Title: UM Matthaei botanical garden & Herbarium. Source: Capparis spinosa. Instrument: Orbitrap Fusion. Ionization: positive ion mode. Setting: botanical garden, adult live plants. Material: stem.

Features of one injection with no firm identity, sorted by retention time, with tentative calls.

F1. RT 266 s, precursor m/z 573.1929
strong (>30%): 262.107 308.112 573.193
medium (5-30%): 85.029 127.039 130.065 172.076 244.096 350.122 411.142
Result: Ion formula C27H34NaO12+; adduct and structure open. This scan alone may not settle the call.

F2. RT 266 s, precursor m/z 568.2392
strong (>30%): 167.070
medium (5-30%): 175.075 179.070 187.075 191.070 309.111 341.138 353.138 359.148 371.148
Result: [M+NH4]+ of C27H34O12; a weak lead is Scorzonoside, COc1cc(C2Oc3c(OC)cc(C=CCO)cc3C2CO)cc(OC)c1OC1OC(CO)C(O)C(O)C1O or something close to it. Likely class: 2-arylbenzofuran flavonoids.
Chance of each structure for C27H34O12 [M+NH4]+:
0.13 Scorzonoside, COc1cc(C2Oc3c(OC)cc(C=CCO)cc3C2CO)cc(OC)c1OC1OC(CO)C(O)C(O)C1O
0.04 COc1cc(C2Oc3c(OC)cc(C=CCO)cc3C2COC2OC(CO)C(O)C(O)C2O)cc(OC)c1O
0.83 none of these
Fragment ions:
371.148 = C21H23O6+
359.148 = C20H23O6+
341.138 = C20H21O5+
309.111 = C19H17O4+
191.070 = C11H11O3+
187.075 = C12H11O2+
179.070 = C10H11O3+
175.075 = C11H11O2+
167.070 = C9H11O3+

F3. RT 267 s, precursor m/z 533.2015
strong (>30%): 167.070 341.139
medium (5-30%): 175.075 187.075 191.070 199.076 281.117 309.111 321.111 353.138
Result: [M+H-H2O]+ of C27H34O12; a weak lead is COc1cc(C2Oc3c(OC)cc(C=CCO)cc3C2COC2OC(CO)C(O)C(O)C2O)cc(OC)c1O or something close to it. Likely class: 2-arylbenzofuran flavonoids.
Fragment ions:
353.138 = C21H21O5+
341.139 = C20H21O5+
321.111 = C20H17O4+
309.111 = C19H17O4+
281.117 = C18H17O3+
199.076 = C13H11O2+
191.070 = C11H11O3+
187.075 = C12H11O2+
175.075 = C11H11O2+
167.070 = C9H11O3+

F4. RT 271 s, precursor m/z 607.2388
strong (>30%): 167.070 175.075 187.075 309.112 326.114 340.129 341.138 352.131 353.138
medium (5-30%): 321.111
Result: [M+H]+ of C30H38O13; a weak lead is Woorenoside II, COc1cc(C2Oc3c(OC)cc(C=CCOC4OC(CO)C(O)C(O)C4O)cc3C2COC(C)=O)cc(OC)c1OC or something close to it. Likely class: 2-arylbenzofuran flavonoids.
Fragment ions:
353.138 = C21H21O5+
352.131 = C21H20O5+•
341.138 = C20H21O5+
340.129 = C20H20O5+•
326.114 = C19H18O5+•
321.111 = C20H17O4+
309.112 = C19H17O4+
187.075 = C12H11O2+
175.075 = C11H11O2+
167.070 = C9H11O3+

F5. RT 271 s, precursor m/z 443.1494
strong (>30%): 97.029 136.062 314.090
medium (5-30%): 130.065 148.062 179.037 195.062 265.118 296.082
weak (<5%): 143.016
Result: Tentative formulas, best first: C20H23N6O4S+, score 0.24. By mass alone: 148.062 C6H6N5+, 136.062 C5H6N5+, 130.065 C9H8N+, 97.029 C5H5O2+. Possible markers: 136.062 (protonated adenine), 130.065 (indole methylene).

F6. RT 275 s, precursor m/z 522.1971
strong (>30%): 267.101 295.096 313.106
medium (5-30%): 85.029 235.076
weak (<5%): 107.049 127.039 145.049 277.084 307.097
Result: Likely formula C25H28O11 ([M+NH4]+, ion C25H32NO11+).
Fragment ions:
313.106 = C18H17O5+
295.096 = C18H15O4+
267.101 = C17H15O3+
235.076 = C16H11O2+
145.049 = C6H9O4+
127.039 = C6H7O3+
107.049 = C7H7O+
85.029 = C4H5O2+

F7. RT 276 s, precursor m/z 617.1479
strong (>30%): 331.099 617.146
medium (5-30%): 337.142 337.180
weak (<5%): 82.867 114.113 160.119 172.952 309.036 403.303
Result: [M+Na]+ of C27H30O15; a weak lead is kaempferol-3-O-rutinoside, CC1OC(OCC2OC(Oc3c(-c4ccc(O)cc4)oc4cc(O)cc(O)c4c3=O)C(O)C(O)C2O)C(O)C(O)C1O or something close to it.
Chance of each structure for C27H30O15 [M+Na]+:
0.30 Kaempferol-7-O-neohesperidoside, CC1OC(OC2C(Oc3cc(O)c4c(=O)c(O)c(-c5ccc(O)cc5)oc4c3)OC(CO)C(O)C2O)C(O)C(O)C1O
0.22 kaempferol-3-O-rutinoside, CC1OC(OCC2OC(Oc3c(-c4ccc(O)cc4)oc4cc(O)cc(O)c4c3=O)C(O)C(O)C2O)C(O)C(O)C1O
0.06 Multiflorin B, CC1OC(Oc2c(-c3ccc(O)cc3)oc3cc(O)cc(O)c3c2=O)C(O)C(O)C1OC1OC(CO)C(O)C(O)C1O
0.04 CC1OC(OCC2OC(Oc3cc(O)cc4oc(-c5ccc(O)cc5)c(O)c(=O)c34)C(O)C(O)C2O)C(O)C(O)C1O
0.38 none of these
Fragment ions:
617.146 = precursor
337.180 = C22H25O3+
331.099 = C12H20NaO9+
309.036 = C15H10NaO6+

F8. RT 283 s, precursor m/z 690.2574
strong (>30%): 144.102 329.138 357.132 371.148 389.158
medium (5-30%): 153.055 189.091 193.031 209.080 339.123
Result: Tentative formulas, best first: C34H44NO12S+, score 0.49; C30H44NO17+, score 0.11. By mass alone: 153.055 C8H9O3+, 144.102 C7H14NO2+.

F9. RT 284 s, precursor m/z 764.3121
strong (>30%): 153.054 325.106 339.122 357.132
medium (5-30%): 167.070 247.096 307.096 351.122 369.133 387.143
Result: [M+NH4]+ of C37H46O16; a weak lead is COc1cc(C(O)C(CO)Oc2c(OC)cc(C3Oc4c(OC)cc(C=CCO)cc4C3COC3OC(CO)C(O)C(O)C3O)cc2OC)ccc1O or something close to it. Likely class: 2-arylbenzofuran flavonoids.
Chance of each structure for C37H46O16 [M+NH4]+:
0.13 COc1cc(C(O)C(CO)Oc2c(OC)cc(C3Oc4c(OC)cc(C=CCO)cc4C3COC3OC(CO)C(O)C(O)C3O)cc2OC)ccc1O
0.03 COc1cc(C(O)C(CO)Oc2c(OC)cc(C3Oc4c(OC)cc(C=CCO)cc4C3CO)cc2OC)ccc1OC1OC(CO)C(O)C(O)C1O (in silico)
0.84 none of these
Fragment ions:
387.143 = C21H23O7+
369.133 = C21H21O6+
357.132 = C20H21O6+
351.122 = C21H19O5+
339.122 = C20H19O5+
325.106 = C19H17O5+
307.096 = C19H15O4+
247.096 = C14H15O4+
167.070 = C9H11O3+
153.054 = C8H9O3+

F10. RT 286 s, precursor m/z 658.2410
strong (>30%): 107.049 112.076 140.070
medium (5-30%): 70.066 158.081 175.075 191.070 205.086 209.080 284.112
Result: Tentative formulas, best first: C38H37NNaO8+, score 0.11. By mass alone: 158.081 C7H12NO3+, 112.076 C6H10NO+, 107.049 C7H7O+, 70.066 C4H8N+. Possible markers: 70.066 (proline immonium).

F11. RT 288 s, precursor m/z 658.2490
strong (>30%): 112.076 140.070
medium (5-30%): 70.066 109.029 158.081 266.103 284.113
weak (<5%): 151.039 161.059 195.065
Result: Tentative formulas, best first: C33H40NO13+, score 0.53. If C33H40NO13+: assigned ions: 284.113 C13H18NO6+, 266.103 C13H16NO5+, 158.081 C7H12NO3+, 109.029 C6H5O2+.

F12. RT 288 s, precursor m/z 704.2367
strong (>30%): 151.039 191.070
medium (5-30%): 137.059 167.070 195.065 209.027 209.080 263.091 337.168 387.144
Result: Tentative formulas, best first: C23H47NO21P+, score 0.12.

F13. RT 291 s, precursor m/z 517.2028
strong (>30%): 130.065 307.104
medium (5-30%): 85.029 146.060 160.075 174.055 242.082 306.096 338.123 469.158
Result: [M+NH4]+ of C22H29NO12; a weak lead is O=C(O)Cc1cn(C2OC(CO)C(O)C(O)C2OC2OC(CO)C(O)C(O)C2O)c2ccccc12 or something close to it.
Fragment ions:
338.123 = C16H20NO7+
307.104 = C15H17NO6+•
306.096 = C15H16NO6+
242.082 = C14H12NO3+
174.055 = C10H8NO2+
160.075 = C10H10NO+
146.060 = C9H8NO+
130.065 = C9H8N+
85.029 = C4H5O2+

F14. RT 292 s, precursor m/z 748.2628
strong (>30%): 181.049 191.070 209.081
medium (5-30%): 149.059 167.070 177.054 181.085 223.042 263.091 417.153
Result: Tentative formulas, best first: C32H46NO19+, score 0.17; C39H42NO14+, score 0.12.

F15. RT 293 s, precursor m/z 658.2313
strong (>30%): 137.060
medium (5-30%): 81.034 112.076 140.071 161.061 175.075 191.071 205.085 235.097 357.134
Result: Best ion formula, uncertain: C33H40NO11S+.
Fragment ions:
357.134 = C20H21O6+
235.097 = C13H15O4+
205.085 = C12H13O3+
191.071 = C11H11O3+
175.075 = C11H11O2+
140.071 = C7H10NO2+
137.060 = C8H9O2+
112.076 = C6H10NO+
81.034 = C5H5O+

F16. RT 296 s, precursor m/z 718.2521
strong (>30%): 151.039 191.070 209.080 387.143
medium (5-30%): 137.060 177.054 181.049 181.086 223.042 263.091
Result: Tentative formulas, best first: C26H44N3O20+, score 0.78; C38H40NO13+, score 0.09. Top candidate: [M+H]+ of C26H43N3O20. If C26H44N3O20+: fragments: 387.143 C21H23O7+, 263.091 C14H15O5+, 209.080 C11H13O4+, 191.070 C11H11O3+, 181.086 C10H13O3+, 181.049 C9H9O4+, 177.054 C10H9O3+, 151.039 C8H7O3+, 137.060 C8H9O2+.

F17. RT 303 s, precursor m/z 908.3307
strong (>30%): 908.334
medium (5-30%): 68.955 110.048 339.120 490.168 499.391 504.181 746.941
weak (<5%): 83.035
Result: Best ion formula, uncertain: C39H56NO23+. The selected precursor is its M+2 isotope peak.

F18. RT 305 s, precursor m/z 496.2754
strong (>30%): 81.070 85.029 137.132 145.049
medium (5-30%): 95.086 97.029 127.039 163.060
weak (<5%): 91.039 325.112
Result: [M+NH4]+ of C22H38O11; a weak lead is Jasminoside N, CC(C)=CCCC(C)=CCOC1OC(COC2OC(CO)C(O)C(O)C2O)C(O)C(O)C1O or something close to it. Likely class: Prenol lipids.
Chance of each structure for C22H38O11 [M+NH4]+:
0.12 Jasminoside N, CC(C)=CCCC(C)=CCOC1OC(COC2OC(CO)C(O)C(O)C2O)C(O)C(O)C1O
0.09 C=CC(C)(CCC=C(C)C)OC1OC(CO)C(OC2OC(CO)C(O)C(O)C2O)C(O)C1O
0.06 CC(C)=CCCC(C)=CCOC1OC(CO)C(OC2OC(CO)C(O)C(O)C2O)C(O)C1O
0.03 C=CC(C)(CCC=C(C)C)OC1OC(COC2OC(CO)C(O)C(O)C2O)C(O)C(O)C1O (in silico)
0.70 none of these
Fragment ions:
163.060 = C6H11O5+
145.049 = C6H9O4+
137.132 = C10H17+
127.039 = C6H7O3+
97.029 = C5H5O2+
95.086 = C7H11+
85.029 = C4H5O2+
81.070 = C6H9+

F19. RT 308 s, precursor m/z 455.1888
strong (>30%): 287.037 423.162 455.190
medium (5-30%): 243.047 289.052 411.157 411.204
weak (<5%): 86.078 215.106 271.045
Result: Best ion formula, uncertain: C20H32NaO10+. The call may need more than this one scan.
Fragment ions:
455.190 = precursor
423.162 = C19H28NaO9+
289.052 = C9H14NaO9+
287.037 = C9H12NaO9+
271.045 = C11H11O8+
243.047 = C8H12NaO7+
215.106 = C14H15O2+

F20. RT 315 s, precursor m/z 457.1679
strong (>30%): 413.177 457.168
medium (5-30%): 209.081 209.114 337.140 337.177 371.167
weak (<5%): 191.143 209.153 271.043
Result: Likely formula C19H30O11 ([M+Na]+, ion C19H30NaO11+).
Fragment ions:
457.168 = precursor
413.177 = C18H30NaO9+
371.167 = C16H28NaO8+
271.043 = C9H12NaO8+
209.153 = C13H21O2+
209.114 = C10H18NaO3+
209.081 = C11H13O4+
191.143 = C13H19O+

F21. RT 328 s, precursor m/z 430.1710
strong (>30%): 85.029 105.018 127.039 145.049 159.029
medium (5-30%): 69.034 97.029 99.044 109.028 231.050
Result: [M+NH4]+ of C19H24O10; a weak lead is C=CCc1ccc(OC2OC(COC(=O)CC(=O)O)C(O)C(O)C2O)c(OC)c1 or something close to it.
Chance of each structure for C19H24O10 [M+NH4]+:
0.26 C=CCc1ccc(OC2OC(COC(=O)CC(=O)O)C(O)C(O)C2O)c(OC)c1
0.74 none of these
Fragment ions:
231.050 = C9H11O7+
159.029 = C6H7O5+
145.049 = C6H9O4+
127.039 = C6H7O3+
109.028 = C6H5O2+
105.018 = C3H5O4+
99.044 = C5H7O2+
97.029 = C5H5O2+
85.029 = C4H5O2+
69.034 = C4H5O+

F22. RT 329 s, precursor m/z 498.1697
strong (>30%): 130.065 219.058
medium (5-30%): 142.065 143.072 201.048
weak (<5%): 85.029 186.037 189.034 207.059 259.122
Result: Best ion formula, uncertain: C25H28N3O6S+.
Fragment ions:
259.122 = C18H15N2+
219.058 = C11H11N2OS+
207.059 = C10H11N2OS+
201.048 = C11H9N2S+
143.072 = C10H9N+•
142.065 = C10H8N+
130.065 = C9H8N+

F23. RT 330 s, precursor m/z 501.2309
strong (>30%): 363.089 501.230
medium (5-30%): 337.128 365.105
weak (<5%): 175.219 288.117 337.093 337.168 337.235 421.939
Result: Best ion formula, uncertain: C22H38NaO11+. Likely class: Fatty Acyls.
Fragment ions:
501.230 = precursor
365.105 = C12H22NaO11+
363.089 = C12H20NaO11+
337.235 = C18H34NaO4+

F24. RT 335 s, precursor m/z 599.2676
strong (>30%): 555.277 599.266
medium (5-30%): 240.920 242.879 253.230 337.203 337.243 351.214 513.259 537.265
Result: Likely formula C27H44O13 ([M+Na]+, ion C27H44NaO13+). This scan alone may not settle the call.
Fragment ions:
599.266 = precursor
555.277 = C26H44NaO11+
537.265 = C26H42NaO10+
351.214 = C18H32NaO5+

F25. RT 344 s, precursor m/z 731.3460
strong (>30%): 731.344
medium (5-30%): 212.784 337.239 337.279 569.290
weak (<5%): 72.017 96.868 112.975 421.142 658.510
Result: Ion formula C33H56NaO16+; adduct and structure open. This ion alone may not settle the call.

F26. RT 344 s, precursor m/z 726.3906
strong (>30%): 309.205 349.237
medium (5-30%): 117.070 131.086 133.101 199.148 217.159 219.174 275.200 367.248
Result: Likely formula C33H56O16 ([M+NH4]+, ion C33H60NO16+). This scan alone may not settle the call.
Fragment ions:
367.248 = C21H35O5+
349.237 = C21H33O4+
309.205 = C18H29O4+
275.200 = C18H27O2+
219.174 = C15H23O+
217.159 = C15H21O+
199.148 = C15H19+
133.101 = C10H13+
131.086 = C10H11+
117.070 = C9H9+

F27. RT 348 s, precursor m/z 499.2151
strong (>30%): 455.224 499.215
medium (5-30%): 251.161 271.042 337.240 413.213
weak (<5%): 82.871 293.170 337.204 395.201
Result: Likely formula C22H36O11 ([M+Na]+, ion C22H36NaO11+).
Fragment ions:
499.215 = precursor
455.224 = C21H36NaO9+
413.213 = C19H34NaO8+
271.042 = C9H12NaO8+
251.161 = C13H24NaO3+

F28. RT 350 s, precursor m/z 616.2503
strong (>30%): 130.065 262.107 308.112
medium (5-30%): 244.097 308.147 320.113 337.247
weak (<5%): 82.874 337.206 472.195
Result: Tentative formulas, best first: C30H38N3O11+, score 0.11. By mass alone: 130.065 C9H8N+. Possible markers: 130.065 (indole methylene).

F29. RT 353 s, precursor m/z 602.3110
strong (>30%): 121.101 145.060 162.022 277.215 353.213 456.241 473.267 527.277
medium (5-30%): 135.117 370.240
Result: Tentative formulas, best first: C31H49NNaO7S+, score 0.10. Mass differences fit C2H5NO2 to 527.277, C5H7NO3 to 473.267. By mass alone: 145.060 C5H9N2O3+, 135.117 C10H15+, 121.101 C9H13+.

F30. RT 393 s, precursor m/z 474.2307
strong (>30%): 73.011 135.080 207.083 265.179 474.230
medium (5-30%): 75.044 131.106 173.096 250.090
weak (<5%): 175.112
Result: Tentative formulas, best first: C26H36NO5S+, score 0.82. Top candidate: [M+H]+ of C26H35NO5S. If C26H36NO5S+: main product ions: 265.179 C16H25O3+, 250.090 C13H16NO2S+, 207.083 C12H15OS+, 175.112 C12H15O+, 173.096 C12H13O+, 135.080 C9H11O+, 131.106 C7H15O2+, 75.044 C3H7O2+, 73.011 C3H5S+.
